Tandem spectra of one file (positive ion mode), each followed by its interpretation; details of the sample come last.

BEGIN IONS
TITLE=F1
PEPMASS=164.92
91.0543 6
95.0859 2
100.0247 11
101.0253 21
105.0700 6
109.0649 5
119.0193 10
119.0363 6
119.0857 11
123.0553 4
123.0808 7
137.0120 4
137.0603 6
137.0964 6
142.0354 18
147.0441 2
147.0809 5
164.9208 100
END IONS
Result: Not annotated. Elutes at 46 s.

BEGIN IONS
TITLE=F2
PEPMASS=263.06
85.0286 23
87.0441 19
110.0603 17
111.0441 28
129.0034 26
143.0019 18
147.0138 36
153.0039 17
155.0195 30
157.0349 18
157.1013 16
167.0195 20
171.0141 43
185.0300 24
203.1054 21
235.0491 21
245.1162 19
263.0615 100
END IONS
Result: Fragments with one fitting formula: 111.0441 C6H7O2+, 110.0603 C6H8NO+, 87.0441 C4H7O2+, 85.0286 C4H5O2+. Elutes at 52 s.

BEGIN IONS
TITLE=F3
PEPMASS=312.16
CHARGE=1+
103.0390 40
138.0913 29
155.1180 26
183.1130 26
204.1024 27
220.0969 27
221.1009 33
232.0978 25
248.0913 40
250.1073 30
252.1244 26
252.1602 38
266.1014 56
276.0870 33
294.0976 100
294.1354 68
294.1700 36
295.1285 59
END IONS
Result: Fragments with one fitting formula: 155.1180 C8H15N2O+, 103.0390 C4H7O3+. Elutes at 148 s.

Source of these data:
Source given for the study: environmental samples
Instrument: Q Exactive
Material: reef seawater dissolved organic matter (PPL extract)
Setting: coral reef, Moorea
Extract: solid-phase extraction (PPL)
Dataset: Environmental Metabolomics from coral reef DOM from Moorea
